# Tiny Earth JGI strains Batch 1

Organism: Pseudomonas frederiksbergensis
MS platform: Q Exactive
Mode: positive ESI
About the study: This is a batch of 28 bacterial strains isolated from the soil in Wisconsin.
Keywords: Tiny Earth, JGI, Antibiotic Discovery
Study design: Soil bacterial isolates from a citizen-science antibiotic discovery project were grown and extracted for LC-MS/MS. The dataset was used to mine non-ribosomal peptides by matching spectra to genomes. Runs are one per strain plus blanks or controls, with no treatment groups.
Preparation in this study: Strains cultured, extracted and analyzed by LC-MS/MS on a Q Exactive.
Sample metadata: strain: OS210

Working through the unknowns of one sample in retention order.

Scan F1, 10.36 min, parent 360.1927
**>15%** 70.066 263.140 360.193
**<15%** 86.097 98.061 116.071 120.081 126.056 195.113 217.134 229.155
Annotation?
[M+H]+ of C19H25N3O4; a weak lead is Pro-Pro-Phe, O=C(O)C(Cc1ccccc1)NC(=O)C1CCCN1C(=O)C1CCCN1 or something close to it. Estimated probability 0.52.
Possible structures for C19H25N3O4 [M+H]+ (probability): Pro-Pro-Phe, O=C(O)C(Cc1ccccc1)NC(=O)C1CCCN1C(=O)C1CCCN1 35%; Pro-Phe-Pro, O=C(NC(Cc1ccccc1)C(=O)N1CCCC1C(=O)O)C1CCCN1 4%; none of these 61%
Assigned peaks: 360.193 = C19H26N3O4+ precursor; 263.140 = C14H19N2O3+ (loss of C5H7NO); 217.134 = C13H17N2O+; 126.056 = C6H8NO2+; 98.061 = C5H8NO+; 70.066 = C4H8N+

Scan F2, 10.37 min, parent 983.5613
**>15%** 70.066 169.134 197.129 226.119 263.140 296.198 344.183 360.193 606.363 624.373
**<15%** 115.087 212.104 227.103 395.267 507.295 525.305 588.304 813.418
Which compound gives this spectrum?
Ion C48H75N10O12+, likely [M+H]+ of C48H74N10O12; structure open. Estimated probability 0.77.
Assigned peaks: 813.418 = C39H57N8O11+; 395.267 = C20H35N4O4+; 360.193 = C19H26N3O4+; 344.183 = C15H26N3O6+; 296.198 = C15H26N3O3+; 263.140 = C14H19N2O3+; 227.103 = C10H15N2O4+; 226.119 = C10H16N3O3+; 212.104 = C9H14N3O3+; 197.129 = C10H17N2O2+; 169.134 = C9H17N2O+; 115.087 = C5H11N2O+; 70.066 = C4H8N+

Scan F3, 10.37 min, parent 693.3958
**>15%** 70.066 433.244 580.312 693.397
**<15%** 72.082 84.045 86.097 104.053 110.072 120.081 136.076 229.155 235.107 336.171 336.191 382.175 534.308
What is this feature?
Ion C35H54N6NaO7+, likely [M+Na]+ of C35H54N6O7; structure open. Likely class: Polypeptides. Estimated probability 0.83.
Assigned peaks: 693.397 = C35H54N6NaO7+ precursor; 580.312 = C29H43N5NaO6+; 433.244 = C20H34N4NaO5+; 336.191 = C15H27N3NaO4+; 120.081 = C8H10N+; 86.097 = C5H12N+; 72.082 = C4H10N+; 70.066 = C4H8N+

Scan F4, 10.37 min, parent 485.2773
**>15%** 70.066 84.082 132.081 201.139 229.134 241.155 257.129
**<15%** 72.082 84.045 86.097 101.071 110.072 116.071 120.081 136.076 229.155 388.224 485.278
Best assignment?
Ion C26H37N4O5+, likely [M+H]+ of C26H36N4O5; structure open. Likely class: Carboxylic acids and derivatives. Estimated probability 0.85.
Assigned peaks: 485.278 = C26H37N4O5+ precursor; 388.224 = C21H30N3O4+ (loss of C5H7NO); 257.129 = C15H17N2O2+; 241.155 = C12H21N2O3+; 229.134 = C14H17N2O+; 201.139 = C13H17N2+; 136.076 = C8H10NO+; 132.081 = C9H10N+; 110.072 = C5H8N3+; 86.097 = C5H12N+; 84.082 = C5H10N+; 84.045 = C4H6NO+; 72.082 = C4H10N+; 70.066 = C4H8N+

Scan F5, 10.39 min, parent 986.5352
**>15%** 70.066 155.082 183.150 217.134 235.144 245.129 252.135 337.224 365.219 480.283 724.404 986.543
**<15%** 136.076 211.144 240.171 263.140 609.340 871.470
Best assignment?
[M+H]+ of C51H71N9O11; a weak lead is CCC(C)C(NC(=O)C1CCCN1C(=O)CNC(=O)C1CCCN1C(=O)C(Cc1ccccc1)NC(=O)C1CCCN1C(=O)C(Cc1ccc(O)cc1)NC(=O)C(N)C(C)C)C(=O)N1CCCC1C(=O)O or something close to it. Likely class: Carboxylic acids and derivatives. Estimated probability 0.51.
Assigned peaks: 986.543 = C51H72N9O11+ precursor; 263.140 = C14H19N2O3+; 252.135 = C12H18N3O3+; 245.129 = C14H17N2O2+; 240.171 = C12H22N3O2+; 235.144 = C13H19N2O2+; 217.134 = C13H17N2O+; 211.144 = C11H19N2O2+; 183.150 = C10H19N2O+; 155.082 = C7H11N2O2+; 136.076 = C8H10NO+; 70.066 = C4H8N+

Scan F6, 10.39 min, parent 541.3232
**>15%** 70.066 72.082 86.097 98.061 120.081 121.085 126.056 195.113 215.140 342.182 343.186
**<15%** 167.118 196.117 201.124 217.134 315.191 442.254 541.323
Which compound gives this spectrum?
Small ions: 167.118 C9H15N2O+, 126.056 C6H8NO2+, 120.081 C8H10N+, 98.061 C5H8NO+, 86.097 C5H12N+. Formula: undetermined. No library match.

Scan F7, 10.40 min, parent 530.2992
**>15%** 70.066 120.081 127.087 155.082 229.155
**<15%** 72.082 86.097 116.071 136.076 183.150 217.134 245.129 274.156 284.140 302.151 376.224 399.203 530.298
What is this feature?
[M+H]+ of C27H39N5O6; a weak lead is CCC(C)C(NC(=O)C1CCCN1C(=O)CNC(=O)C1CCCN1C(=O)C(N)Cc1ccccc1)C(=O)O or something close to it. Likely class: Polypeptides. Estimated probability 0.53.
Possible structures for C27H39N5O6 [M+H]+ (probability): CCC(C)C(NC(=O)C1CCCN1C(=O)CNC(=O)C1CCCN1C(=O)C(N)Cc1ccccc1)C(=O)O 23%; CC(C)CC(NC(=O)C1CCCN1C(=O)CNC(=O)C1CCCN1C(=O)C(N)Cc1ccccc1)C(=O)O (in silico) 4%; none of these 73%
Assigned peaks: 530.298 = C27H40N5O6+ precursor; 376.224 = C20H30N3O4+; 302.151 = C16H20N3O3+; 284.140 = C16H18N3O2+; 245.129 = C14H17N2O2+; 229.155 = C11H21N2O3+; 217.134 = C13H17N2O+; 183.150 = C10H19N2O+; 155.082 = C7H11N2O2+; 127.087 = C6H11N2O+; 120.081 = C8H10N+; 116.071 = C5H10NO2+; 86.097 = C5H12N+; 72.082 = C4H10N+; 70.066 = C4H8N+

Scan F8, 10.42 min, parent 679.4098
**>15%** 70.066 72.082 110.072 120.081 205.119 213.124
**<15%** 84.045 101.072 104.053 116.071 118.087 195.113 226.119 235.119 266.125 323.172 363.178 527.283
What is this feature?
Small ions: 120.081 C8H10N+, 118.087 C5H12NO2+, 116.071 C5H10NO2+, 110.072 C5H8N3+, 101.072 C4H9N2O+, 84.045 C4H6NO+. Formula: undetermined. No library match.

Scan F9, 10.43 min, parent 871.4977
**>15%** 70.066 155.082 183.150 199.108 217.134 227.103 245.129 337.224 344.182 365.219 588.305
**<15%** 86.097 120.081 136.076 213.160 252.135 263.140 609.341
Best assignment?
Tentative composition C43H67N8O11+. A better scan would help confirm this. Estimated probability 0.67.
Assigned peaks: 588.305 = C29H42N5O8+; 344.182 = C15H26N3O6+; 263.140 = C14H19N2O3+; 252.135 = C12H18N3O3+; 245.129 = C14H17N2O2+; 227.103 = C10H15N2O4+; 217.134 = C13H17N2O+; 213.160 = C11H21N2O2+; 199.108 = C9H15N2O3+; 183.150 = C10H19N2O+; 155.082 = C7H11N2O2+; 136.076 = C8H10NO+; 120.081 = C8H10N+; 86.097 = C5H12N+; 70.066 = C4H8N+

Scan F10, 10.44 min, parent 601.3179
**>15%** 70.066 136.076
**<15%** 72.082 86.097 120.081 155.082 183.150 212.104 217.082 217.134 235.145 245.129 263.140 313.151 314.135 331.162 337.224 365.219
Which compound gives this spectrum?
Small ions: 155.082 C7H11N2O2+, 136.076 C8H10NO+, 120.081 C8H10N+, 86.097 C5H12N+. Formula: undetermined. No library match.

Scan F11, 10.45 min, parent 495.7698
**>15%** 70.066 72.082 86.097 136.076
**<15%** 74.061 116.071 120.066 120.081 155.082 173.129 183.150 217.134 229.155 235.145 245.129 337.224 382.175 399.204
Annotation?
Small ions: 173.129 C8H17N2O2+, 155.082 C7H11N2O2+, 136.076 C8H10NO+, 120.081 C8H10N+, 120.066 C4H10NO3+, 116.071 C5H10NO2+, 86.097 C5H12N+. Formula: undetermined. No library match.

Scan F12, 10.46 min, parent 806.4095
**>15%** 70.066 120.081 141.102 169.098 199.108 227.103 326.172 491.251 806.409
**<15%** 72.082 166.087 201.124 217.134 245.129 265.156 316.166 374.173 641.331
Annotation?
[M+H]+ of C41H55N7O10; a weak lead is CC(N)C(=O)N1CCCC1C(=O)NC(Cc1ccccc1)C(=O)N1CCCC1C(=O)NC(CCC(=O)O)C(=O)NC(C(=O)NC(Cc1ccccc1)C(=O)O)C(C)C or something close to it. Likely class: Carboxylic acids and derivatives. Estimated probability 0.69.
Possible structures for C41H55N7O10 [M+H]+ (probability): CC(N)C(=O)N1CCCC1C(=O)NC(Cc1ccccc1)C(=O)N1CCCC1C(=O)NC(CCC(=O)O)C(=O)NC(C(=O)NC(Cc1ccccc1)C(=O)O)C(C)C 69%; none of these 31%
Assigned peaks: 806.409 = C41H56N7O10+ precursor; 641.331 = C32H45N6O8+; 491.251 = C24H35N4O7+; 326.172 = C15H24N3O5+; 316.166 = C17H22N3O3+; 265.156 = C14H21N2O3+; 245.129 = C14H17N2O2+; 227.103 = C10H15N2O4+; 217.134 = C13H17N2O+; 201.124 = C9H17N2O3+; 199.108 = C9H15N2O3+; 169.098 = C8H13N2O2+; 166.087 = C9H12NO2+; 141.102 = C7H13N2O+; 120.081 = C8H10N+; 72.082 = C4H10N+; 70.066 = C4H8N+

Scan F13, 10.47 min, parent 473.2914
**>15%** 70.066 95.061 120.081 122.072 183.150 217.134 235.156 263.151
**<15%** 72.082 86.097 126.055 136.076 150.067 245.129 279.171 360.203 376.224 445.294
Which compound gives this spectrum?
Small ions: 136.076 C8H10NO+, 126.055 C6H8NO2+, 122.072 C6H8N3+, 120.081 C8H10N+, 95.061 C5H7N2+, 86.097 C5H12N+. Formula: undetermined. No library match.

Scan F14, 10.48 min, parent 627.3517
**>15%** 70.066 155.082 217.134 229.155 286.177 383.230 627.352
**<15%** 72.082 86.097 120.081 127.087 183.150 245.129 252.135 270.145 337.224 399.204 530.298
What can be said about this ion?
Likely Isoleucine, L-prolyl-phenylalanyl-prolylglycyl-prolyl-, CCC(C)C(NC(=O)C1CCCN1C(=O)CNC(=O)C1CCCN1C(=O)C(Cc1ccccc1)NC(=O)C1CCCN1)C(=O)O or a close isomer (C32H46N6O7, [M+H]+). Likely class: Polypeptides. Estimated probability 0.74.
Possible structures for C32H46N6O7 [M+H]+ (probability): Isoleucine, L-prolyl-phenylalanyl-prolylglycyl-prolyl-, CCC(C)C(NC(=O)C1CCCN1C(=O)CNC(=O)C1CCCN1C(=O)C(Cc1ccccc1)NC(=O)C1CCCN1)C(=O)O 74%; none of these 26%
Assigned peaks: 627.352 = C32H47N6O7+ precursor; 530.298 = C27H40N5O6+ (loss of C5H7NO); 399.204 = C21H27N4O4+; 383.230 = C18H31N4O5+; 286.177 = C13H24N3O4+; 245.129 = C14H17N2O2+; 229.155 = C11H21N2O3+; 217.134 = C13H17N2O+; 183.150 = C10H19N2O+; 155.082 = C7H11N2O2+; 127.087 = C6H11N2O+; 120.081 = C8H10N+; 86.097 = C5H12N+; 72.082 = C4H10N+; 70.066 = C4H8N+

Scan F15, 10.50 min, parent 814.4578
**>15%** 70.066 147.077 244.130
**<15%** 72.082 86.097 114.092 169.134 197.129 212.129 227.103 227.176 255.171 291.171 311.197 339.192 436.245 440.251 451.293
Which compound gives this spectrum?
Tentative composition C37H64N7O13+. Estimated probability 0.80.
Assigned peaks: 311.197 = C16H27N2O4+; 255.171 = C13H23N2O3+; 244.130 = C10H18N3O4+; 227.176 = C12H23N2O2+; 197.129 = C10H17N2O2+; 169.134 = C9H17N2O+; 147.077 = C5H11N2O3+; 114.092 = C6H12NO+; 72.082 = C4H10N+; 70.066 = C4H8N+

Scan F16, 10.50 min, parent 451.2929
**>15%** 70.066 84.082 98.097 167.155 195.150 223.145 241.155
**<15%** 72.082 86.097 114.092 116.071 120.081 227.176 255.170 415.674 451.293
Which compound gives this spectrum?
Tentative composition C23H39N4O5+. Estimated probability 0.51.
Assigned peaks: 451.293 = C23H39N4O5+ precursor; 241.155 = C12H21N2O3+; 227.176 = C12H23N2O2+; 223.145 = C12H19N2O2+; 195.150 = C11H19N2O+; 167.155 = C10H19N2+; 120.081 = C8H10N+; 116.071 = C5H10NO2+; 98.097 = C6H12N+; 86.097 = C5H12N+; 84.082 = C5H10N+; 72.082 = C4H10N+; 70.066 = C4H8N+

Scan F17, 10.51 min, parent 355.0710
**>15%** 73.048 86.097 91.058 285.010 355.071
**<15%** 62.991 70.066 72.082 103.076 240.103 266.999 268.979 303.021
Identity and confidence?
Likely siloxane background ion. Estimated probability 0.95.

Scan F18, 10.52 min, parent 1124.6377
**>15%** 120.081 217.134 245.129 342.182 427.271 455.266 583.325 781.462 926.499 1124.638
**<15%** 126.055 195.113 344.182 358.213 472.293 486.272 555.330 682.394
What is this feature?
Small ions: 126.055 C6H8NO2+, 120.081 C8H10N+. Formula: undetermined. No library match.

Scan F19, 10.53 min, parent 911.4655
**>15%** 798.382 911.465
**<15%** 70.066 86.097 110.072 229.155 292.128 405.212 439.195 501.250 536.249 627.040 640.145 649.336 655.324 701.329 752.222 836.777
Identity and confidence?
[M+Na]+ of C46H64N8O10; a weak lead is CCC(C)C(NC(=O)C1CCCN1C(=O)CNC(=O)C1CCCN1C(=O)C(Cc1ccccc1)NC(=O)C1CCCN1C(=O)C(Cc1ccc(O)cc1)NC(=O)C(N)C(C)C)C(=O)O or something close to it. Estimated probability 0.50.
Possible structures for C46H64N8O10 [M+Na]+ (probability): CCC(C)C(NC(=O)C1CCCN1C(=O)CNC(=O)C1CCCN1C(=O)C(Cc1ccccc1)NC(=O)C1CCCN1C(=O)C(Cc1ccc(O)cc1)NC(=O)C(N)C(C)C)C(=O)O 33%; none of these 67%
Assigned peaks: 911.465 = C46H64N8NaO10+ precursor; 798.382 = C40H53N7NaO9+; 292.128 = C12H19N3NaO4+; 229.155 = C11H21N2O3+; 110.072 = C5H8N3+; 86.097 = C5H12N+; 70.066 = C4H8N+

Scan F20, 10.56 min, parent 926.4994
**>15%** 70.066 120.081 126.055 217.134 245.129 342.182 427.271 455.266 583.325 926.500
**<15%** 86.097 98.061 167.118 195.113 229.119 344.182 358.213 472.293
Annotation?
[M+H]+ of C45H67N9O12; a weak lead is CCC(C)C(NC(=O)C(Cc1ccccc1)NC(=O)C1CCCN1C(=O)C1CCCN1C(=O)C(N)C(C)C)C(=O)NC(CCC(N)=O)C(=O)N1CCCC1C(=O)NC(CCC(=O)O)C(=O)O or something close to it. Likely class: Polypeptides. Estimated probability 0.50.
Assigned peaks: 926.500 = C45H68N9O12+ precursor; 358.213 = C20H28N3O3+; 344.182 = C15H26N3O6+; 342.182 = C19H24N3O3+; 245.129 = C14H17N2O2+; 229.119 = C10H17N2O4+; 217.134 = C13H17N2O+; 195.113 = C10H15N2O2+; 167.118 = C9H15N2O+; 126.055 = C6H8NO2+; 120.081 = C8H10N+; 98.061 = C5H8NO+; 86.097 = C5H12N+; 70.066 = C4H8N+

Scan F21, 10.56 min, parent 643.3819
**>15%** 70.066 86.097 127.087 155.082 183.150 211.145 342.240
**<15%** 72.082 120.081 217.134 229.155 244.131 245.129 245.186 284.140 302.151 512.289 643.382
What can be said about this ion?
[M+H]+ of C33H50N6O7; a weak lead is CCC(C)C(NC(=O)C1CCCN1C(=O)C(Cc1ccccc1)NC(=O)C1CCCN1C(=O)CN)C(=O)NC(CC(C)C)C(=O)O or something close to it. Likely class: Polypeptides. Estimated probability 0.51.
Possible structures for C33H50N6O7 [M+H]+ (probability): CCC(C)C(NC(=O)C(NC(=O)C1CCCN1C(=O)C(Cc1ccccc1)NC(=O)C1CCCN1C(=O)CN)C(C)CC)C(=O)O 20%; CCC(C)C(NC(=O)C1CCCN1C(=O)C(Cc1ccccc1)NC(=O)C1CCCN1C(=O)CN)C(=O)NC(CC(C)C)C(=O)O 8%; none of these 72%
Assigned peaks: 643.382 = C33H51N6O7+ precursor; 512.289 = C27H38N5O5+; 342.240 = C17H32N3O4+; 302.151 = C16H20N3O3+; 284.140 = C16H18N3O2+; 245.186 = C12H25N2O3+; 245.129 = C14H17N2O2+; 244.131 = C10H18N3O4+; 229.155 = C11H21N2O3+; 217.134 = C13H17N2O+; 211.145 = C11H19N2O2+; 183.150 = C10H19N2O+; 155.082 = C7H11N2O2+; 127.087 = C6H11N2O+; 120.081 = C8H10N+; 86.097 = C5H12N+; 72.082 = C4H10N+; 70.066 = C4H8N+

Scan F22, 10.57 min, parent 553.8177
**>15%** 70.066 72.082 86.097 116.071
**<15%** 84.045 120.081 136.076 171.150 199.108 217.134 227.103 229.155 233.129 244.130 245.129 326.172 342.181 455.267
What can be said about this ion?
Small ions: 171.150 C9H19N2O+, 136.076 C8H10NO+, 120.081 C8H10N+, 116.071 C5H10NO2+, 86.097 C5H12N+, 84.045 C4H6NO+. Formula: undetermined. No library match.

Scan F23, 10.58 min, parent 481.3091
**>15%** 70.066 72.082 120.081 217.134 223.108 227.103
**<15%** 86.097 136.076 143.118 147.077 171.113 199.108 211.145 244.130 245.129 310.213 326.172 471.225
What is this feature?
Small ions: 143.118 C7H15N2O+, 120.081 C8H10N+. Formula: undetermined. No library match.

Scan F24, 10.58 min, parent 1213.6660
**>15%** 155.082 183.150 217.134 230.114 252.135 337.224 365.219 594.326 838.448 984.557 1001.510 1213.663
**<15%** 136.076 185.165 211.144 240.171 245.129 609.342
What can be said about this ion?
The ion is C61H89N12O14+. Estimated probability 0.97.
Assigned peaks: 1213.663 = C61H89N12O14+ precursor; 1001.510 = C45H69N12O14+; 252.135 = C12H18N3O3+; 245.129 = C14H17N2O2+; 240.171 = C12H22N3O2+; 230.114 = C9H16N3O4+; 217.134 = C13H17N2O+; 211.144 = C11H19N2O2+; 185.165 = C10H21N2O+; 183.150 = C10H19N2O+; 155.082 = C7H11N2O2+; 136.076 = C8H10NO+

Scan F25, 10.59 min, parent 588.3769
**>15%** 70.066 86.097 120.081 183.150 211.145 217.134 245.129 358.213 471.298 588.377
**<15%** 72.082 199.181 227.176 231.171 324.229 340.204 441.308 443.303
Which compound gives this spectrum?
[M+H]+ of C31H49N5O6; a weak lead is CCC(C)C(NC(=O)C1CCCN1C(=O)C(N)Cc1ccccc1)C(=O)NC(CC(C)C)C(=O)NC(C(=O)O)C(C)C or something close to it. Likely class: Polypeptides. Estimated probability 0.53.
Possible structures for C31H49N5O6 [M+H]+ (probability): CCC(C)C(NC(=O)C(NC(=O)C1CCCN1C(=O)C(N)Cc1ccccc1)C(C)CC)C(=O)NC(C(=O)O)C(C)C 30%; CCC(C)C(NC(=O)C1CCCN1C(=O)C(N)Cc1ccccc1)C(=O)NC(CC(C)C)C(=O)NC(C(=O)O)C(C)C 8%; none of these 62%
Assigned peaks: 588.377 = C31H50N5O6+ precursor; 471.298 = C26H39N4O4+; 443.303 = C25H39N4O3+; 441.308 = C22H41N4O5+; 358.213 = C20H28N3O3+; 340.204 = C20H26N3O2+; 324.229 = C17H30N3O3+; 245.129 = C14H17N2O2+; 231.171 = C11H23N2O3+; 227.176 = C12H23N2O2+; 217.134 = C13H17N2O+; 211.145 = C11H19N2O2+; 199.181 = C11H23N2O+; 183.150 = C10H19N2O+; 120.081 = C8H10N+; 86.097 = C5H12N+; 72.082 = C4H10N+; 70.066 = C4H8N+
